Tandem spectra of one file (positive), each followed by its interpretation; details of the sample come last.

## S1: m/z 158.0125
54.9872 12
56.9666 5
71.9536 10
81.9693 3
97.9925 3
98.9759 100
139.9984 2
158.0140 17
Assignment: Reads as inorganic or metal-containing ion. Retention time: 9.1 min.

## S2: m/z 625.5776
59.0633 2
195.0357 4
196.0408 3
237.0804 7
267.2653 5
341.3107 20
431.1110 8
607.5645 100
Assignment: C39H77O5+; most likely C39H76O5 as [M+H]+. No structure assigned. Class: Glycerolipids. A better scan would help confirm this. Retention time: 9.2 min.
Assigned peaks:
- 607.5645 = C39H75O4+ loss of H2O

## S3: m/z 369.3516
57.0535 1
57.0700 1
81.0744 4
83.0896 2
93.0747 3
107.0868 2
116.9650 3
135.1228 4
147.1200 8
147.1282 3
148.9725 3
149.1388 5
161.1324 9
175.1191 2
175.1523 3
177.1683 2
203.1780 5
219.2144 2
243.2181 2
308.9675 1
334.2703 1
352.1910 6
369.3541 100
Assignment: The ion is C27H45+. A better scan would help confirm this. Retention time: 8.9 min.

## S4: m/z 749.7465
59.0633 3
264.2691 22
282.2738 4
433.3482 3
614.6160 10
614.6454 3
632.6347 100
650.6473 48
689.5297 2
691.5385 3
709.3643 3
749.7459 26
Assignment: Likely the lipid Cer 48:2;O2 (C48H93NO3, [M+NH4]+). Retention time: 9.0 min.
Assigned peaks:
- 264.2691 = C18H34N+
- 632.6347 = C42H82NO2+
- 650.6473 = C42H84NO3+ loss of C6H13N
- 749.7459 = precursor

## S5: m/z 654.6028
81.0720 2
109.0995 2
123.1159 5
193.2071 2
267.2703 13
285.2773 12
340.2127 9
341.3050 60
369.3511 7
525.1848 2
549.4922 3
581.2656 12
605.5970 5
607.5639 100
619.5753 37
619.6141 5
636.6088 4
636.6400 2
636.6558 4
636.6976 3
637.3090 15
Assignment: C40H80NO5+; most likely C40H76O5 as [M+NH4]+. No structure assigned. Class: Glycerolipids. Retention time: 8.9 min.
Assigned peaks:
- 267.2703 = C18H35O+
- 341.3050 = C21H41O3+
- 607.5639 = C39H75O4+ loss of CH5NO

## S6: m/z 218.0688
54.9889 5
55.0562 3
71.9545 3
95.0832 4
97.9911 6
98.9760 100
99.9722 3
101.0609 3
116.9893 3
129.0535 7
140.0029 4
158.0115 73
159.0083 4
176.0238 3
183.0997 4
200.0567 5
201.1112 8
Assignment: Likely calcium adduct ion: CaC7H16NO4+. Retention time: 9.2 min.

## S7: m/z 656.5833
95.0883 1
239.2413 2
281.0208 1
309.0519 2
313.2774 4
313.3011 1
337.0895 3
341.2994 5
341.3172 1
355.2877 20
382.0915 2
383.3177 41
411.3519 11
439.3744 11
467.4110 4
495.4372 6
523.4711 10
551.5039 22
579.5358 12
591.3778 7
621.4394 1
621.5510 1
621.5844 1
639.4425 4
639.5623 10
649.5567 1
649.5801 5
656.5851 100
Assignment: The ion is C39H78NO6+. Class: Glycerolipids. A better scan would help confirm this. Retention time: 8.9 min.
Assigned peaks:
- 355.2877 = C24H37NO+•
- 383.3177 = C23H43O4+
- 467.4110 = C29H55O4+
- 523.4711 = C33H63O4+
- 551.5039 = C35H67O4+
- 579.5358 = C37H71O4+ loss of C2H7NO2
- 656.5851 = precursor

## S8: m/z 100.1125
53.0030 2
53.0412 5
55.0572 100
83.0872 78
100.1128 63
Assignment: The ion is C6H14N+. Retention time: 9.2 min.

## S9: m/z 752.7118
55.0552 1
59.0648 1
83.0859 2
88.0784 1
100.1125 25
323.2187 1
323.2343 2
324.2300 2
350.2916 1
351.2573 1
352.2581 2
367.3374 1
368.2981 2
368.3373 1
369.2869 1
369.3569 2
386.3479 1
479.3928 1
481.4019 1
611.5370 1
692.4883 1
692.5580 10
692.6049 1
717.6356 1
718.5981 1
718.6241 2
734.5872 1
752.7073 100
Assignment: Small ions: 100.1125 C6H14N+, 83.0859 C6H11+. No confident formula. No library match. Retention time: 9.3 min.

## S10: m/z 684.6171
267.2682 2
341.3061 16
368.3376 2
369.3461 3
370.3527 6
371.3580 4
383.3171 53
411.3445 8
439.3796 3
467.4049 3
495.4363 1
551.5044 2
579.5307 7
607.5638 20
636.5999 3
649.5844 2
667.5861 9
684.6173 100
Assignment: Best ion formula, uncertain: C41H82NO6+. Retention time: 9.3 min.
Assigned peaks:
- 267.2682 = C18H35O+
- 341.3061 = C21H41O3+
- 383.3171 = C23H43O4+
- 439.3796 = C27H51O4+
- 551.5044 = C35H67O4+
- 607.5638 = C39H75O4+ loss of C2H7NO2
- 667.5861 = C41H79O6+ loss of NH3
- 684.6173 = precursor

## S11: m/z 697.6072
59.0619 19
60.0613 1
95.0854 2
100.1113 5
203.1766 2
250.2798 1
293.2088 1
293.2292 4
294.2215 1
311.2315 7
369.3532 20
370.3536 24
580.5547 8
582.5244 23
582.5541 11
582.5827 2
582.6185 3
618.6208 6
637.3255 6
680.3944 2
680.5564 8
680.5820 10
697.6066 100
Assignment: Precursor loses NH3 to 680.5820. Small ions: 100.1113 C6H14N+, 95.0854 C7H11+. No confident formula. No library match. Retention time: 8.8 min.

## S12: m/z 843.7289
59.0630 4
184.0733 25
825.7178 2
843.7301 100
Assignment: The ion is C49H100N2O6P+. Class: Sphingolipids. Retention time: 8.8 min.
Assigned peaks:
- 184.0733 = C5H15NO4P+
- 825.7178 = C49H98N2O5P+ loss of H2O
- 843.7301 = precursor

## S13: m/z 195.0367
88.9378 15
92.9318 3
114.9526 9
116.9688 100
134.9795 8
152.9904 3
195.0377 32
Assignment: Reads as inorganic or metal-containing ion. Retention time: 9.3 min.

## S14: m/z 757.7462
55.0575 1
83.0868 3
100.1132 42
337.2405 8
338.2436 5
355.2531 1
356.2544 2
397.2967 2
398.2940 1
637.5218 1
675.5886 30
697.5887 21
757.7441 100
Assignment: Small ions: 100.1132 C6H14N+, 83.0868 C6H11+. No confident formula. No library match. Retention time: 9.3 min.

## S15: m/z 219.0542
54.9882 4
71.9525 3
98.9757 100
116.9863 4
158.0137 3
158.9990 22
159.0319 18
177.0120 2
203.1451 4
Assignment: Reads as metal adduct ion. Retention time: 9.2 min.

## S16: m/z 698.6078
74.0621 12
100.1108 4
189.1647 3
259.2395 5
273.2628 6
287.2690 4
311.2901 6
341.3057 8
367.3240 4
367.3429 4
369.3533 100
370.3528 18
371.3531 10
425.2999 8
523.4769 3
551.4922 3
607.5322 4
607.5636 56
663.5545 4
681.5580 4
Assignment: Best ion formula, uncertain: C45H80NO4+. Retention time: 8.9 min.
Assigned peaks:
- 341.3057 = C21H41O3+
- 369.3533 = C27H45+
- 371.3531 = C23H47O3+
- 607.5636 = C39H75O4+ loss of C6H5N

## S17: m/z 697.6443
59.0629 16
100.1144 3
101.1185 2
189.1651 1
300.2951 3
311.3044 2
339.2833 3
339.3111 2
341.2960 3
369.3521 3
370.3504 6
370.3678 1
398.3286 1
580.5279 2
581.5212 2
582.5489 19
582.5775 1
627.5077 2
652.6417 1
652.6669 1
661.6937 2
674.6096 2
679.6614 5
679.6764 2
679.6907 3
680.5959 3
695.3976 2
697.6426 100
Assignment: Best ion formula, uncertain: C42H85N2O5+. Another ion of the same compound would help confirm this. Retention time: 9.2 min.

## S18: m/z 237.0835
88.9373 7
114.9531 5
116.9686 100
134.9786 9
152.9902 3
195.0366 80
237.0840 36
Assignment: Likely calcium adduct ion: CaC8H21O3S+. Retention time: 9.3 min.

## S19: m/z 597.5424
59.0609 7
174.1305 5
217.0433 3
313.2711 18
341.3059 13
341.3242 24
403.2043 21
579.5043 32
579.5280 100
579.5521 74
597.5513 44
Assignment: Best ion formula, uncertain: C37H73O5+. Another ion of the same compound would help confirm this. Retention time: 8.8 min.

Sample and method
Species: Homo sapiens
Study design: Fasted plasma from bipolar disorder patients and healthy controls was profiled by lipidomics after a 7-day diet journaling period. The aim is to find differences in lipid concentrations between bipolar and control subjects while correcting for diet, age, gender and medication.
Run details: clinical group: healthy control; material: fasted plasma; method: positive mode QTOF
Project: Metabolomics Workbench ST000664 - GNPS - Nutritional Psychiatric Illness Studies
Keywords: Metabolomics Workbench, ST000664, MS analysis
